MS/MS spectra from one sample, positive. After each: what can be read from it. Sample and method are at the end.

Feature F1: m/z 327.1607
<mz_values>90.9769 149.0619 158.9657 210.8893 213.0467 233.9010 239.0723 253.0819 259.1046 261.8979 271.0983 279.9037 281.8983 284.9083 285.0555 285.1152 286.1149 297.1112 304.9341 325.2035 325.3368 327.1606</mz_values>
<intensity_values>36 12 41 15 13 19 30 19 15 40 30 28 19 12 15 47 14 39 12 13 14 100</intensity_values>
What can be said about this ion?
The ion is C20H23O4+. This scan alone may not settle the call. Some main peaks are unassigned, so the spectrum may be mixed. Retention time: 809 s.

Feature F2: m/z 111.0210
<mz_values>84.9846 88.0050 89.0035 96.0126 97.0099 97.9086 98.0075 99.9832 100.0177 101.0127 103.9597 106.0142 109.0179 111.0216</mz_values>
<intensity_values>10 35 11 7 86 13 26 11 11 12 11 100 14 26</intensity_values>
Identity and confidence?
Ion formula probably C2H8O3P+. This scan alone may not settle the call. Some main peaks are unassigned, so the spectrum may be mixed. Retention time: 825 s.

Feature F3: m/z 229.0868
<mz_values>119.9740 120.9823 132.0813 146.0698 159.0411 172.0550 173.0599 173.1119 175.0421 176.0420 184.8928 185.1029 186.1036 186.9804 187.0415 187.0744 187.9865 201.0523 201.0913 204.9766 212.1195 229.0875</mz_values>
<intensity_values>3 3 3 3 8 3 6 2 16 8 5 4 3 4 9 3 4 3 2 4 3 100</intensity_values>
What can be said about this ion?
Ion formula probably C14H13O3+. This scan alone may not settle the call. Retention time: 812 s.

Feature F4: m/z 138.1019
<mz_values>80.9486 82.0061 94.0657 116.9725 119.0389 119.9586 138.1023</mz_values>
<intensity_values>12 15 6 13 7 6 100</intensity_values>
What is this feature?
Ion formula probably C7H12N3+. This scan alone may not settle the call. Retention time: 820 s.

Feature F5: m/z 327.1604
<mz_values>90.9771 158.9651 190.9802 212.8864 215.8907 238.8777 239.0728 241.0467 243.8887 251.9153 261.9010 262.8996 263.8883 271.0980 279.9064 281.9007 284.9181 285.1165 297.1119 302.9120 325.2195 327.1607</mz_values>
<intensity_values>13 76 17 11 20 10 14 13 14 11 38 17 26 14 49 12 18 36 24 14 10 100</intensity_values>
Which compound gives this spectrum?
The ion is C20H23O4+. This scan alone may not settle the call. Some main peaks are unassigned, so the spectrum may be mixed. Retention time: 810 s.

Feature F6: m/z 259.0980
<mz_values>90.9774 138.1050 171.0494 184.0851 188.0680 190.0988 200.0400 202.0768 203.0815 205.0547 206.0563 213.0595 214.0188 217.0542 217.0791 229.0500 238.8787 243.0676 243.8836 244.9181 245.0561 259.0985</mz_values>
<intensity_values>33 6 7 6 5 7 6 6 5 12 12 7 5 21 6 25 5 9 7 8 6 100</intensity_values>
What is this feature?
The ion is C15H15O4+. This scan alone may not settle the call. Retention time: 815 s.

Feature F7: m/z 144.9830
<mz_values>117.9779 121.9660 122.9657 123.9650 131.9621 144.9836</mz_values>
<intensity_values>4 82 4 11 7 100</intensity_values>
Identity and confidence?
Reads as inorganic or metal-containing ion. Retention time: 825 s.

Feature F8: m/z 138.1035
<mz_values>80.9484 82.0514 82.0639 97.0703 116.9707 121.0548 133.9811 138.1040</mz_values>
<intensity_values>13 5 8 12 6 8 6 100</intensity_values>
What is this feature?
The ion is C7H12N3+. This scan alone may not settle the call. Retention time: 823 s.

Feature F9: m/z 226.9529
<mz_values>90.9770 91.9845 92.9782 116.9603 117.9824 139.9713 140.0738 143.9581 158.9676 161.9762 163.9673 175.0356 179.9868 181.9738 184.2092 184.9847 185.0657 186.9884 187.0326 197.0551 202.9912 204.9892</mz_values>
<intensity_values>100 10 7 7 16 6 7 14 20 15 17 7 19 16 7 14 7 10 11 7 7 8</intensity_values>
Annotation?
Reads as inorganic or metal-containing ion. This scan alone may not settle the call. Retention time: 823 s.

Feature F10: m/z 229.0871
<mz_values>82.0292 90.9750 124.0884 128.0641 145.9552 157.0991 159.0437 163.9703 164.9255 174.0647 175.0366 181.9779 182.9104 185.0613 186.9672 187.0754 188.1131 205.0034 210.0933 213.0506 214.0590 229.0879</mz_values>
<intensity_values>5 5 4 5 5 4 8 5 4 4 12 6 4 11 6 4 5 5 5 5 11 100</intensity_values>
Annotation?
Ion formula probably C14H13O3+. Retention time: 808 s.

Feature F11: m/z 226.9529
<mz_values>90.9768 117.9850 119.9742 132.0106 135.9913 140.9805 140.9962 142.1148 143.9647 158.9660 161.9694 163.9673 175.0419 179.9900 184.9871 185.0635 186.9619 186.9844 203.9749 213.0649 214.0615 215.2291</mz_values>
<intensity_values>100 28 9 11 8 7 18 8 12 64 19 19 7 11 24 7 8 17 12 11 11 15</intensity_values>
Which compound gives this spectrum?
Reads as inorganic or metal-containing ion. This scan alone may not settle the call. Retention time: 825 s.

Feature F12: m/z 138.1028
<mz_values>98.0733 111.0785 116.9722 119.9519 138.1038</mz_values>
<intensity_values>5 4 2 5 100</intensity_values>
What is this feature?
Ion formula probably C7H12N3+. This scan alone may not settle the call. Retention time: 808 s.

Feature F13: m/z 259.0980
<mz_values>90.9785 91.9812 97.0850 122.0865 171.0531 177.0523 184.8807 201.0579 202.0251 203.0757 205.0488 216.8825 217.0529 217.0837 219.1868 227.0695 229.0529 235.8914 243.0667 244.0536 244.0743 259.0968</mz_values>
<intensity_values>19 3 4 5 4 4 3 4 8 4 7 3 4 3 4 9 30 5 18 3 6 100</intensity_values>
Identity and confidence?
Ion formula probably C15H15O4+. Retention time: 818 s.

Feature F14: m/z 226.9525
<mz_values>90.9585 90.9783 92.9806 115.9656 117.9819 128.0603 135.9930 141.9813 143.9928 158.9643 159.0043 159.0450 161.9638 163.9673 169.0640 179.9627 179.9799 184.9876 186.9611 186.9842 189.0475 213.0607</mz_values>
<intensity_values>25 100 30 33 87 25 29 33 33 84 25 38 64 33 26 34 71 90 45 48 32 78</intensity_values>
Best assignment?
Reads as inorganic or metal-containing ion. This scan alone may not settle the call. Retention time: 811 s.

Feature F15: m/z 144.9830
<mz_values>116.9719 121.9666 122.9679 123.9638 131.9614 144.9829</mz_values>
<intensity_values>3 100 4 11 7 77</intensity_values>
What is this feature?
Reads as inorganic or metal-containing ion. Retention time: 824 s.

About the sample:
Organism: Citrus sinensis
Acquired on: maXis 4G
Preparation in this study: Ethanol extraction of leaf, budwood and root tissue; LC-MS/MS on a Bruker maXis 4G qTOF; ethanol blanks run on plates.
Sample: material: Roots; strain: Hamlin scion; health: Sick; setting: orchard grove; genotype: rootstock Swingle; extract: ethanol; disease rating: 3.5
Project: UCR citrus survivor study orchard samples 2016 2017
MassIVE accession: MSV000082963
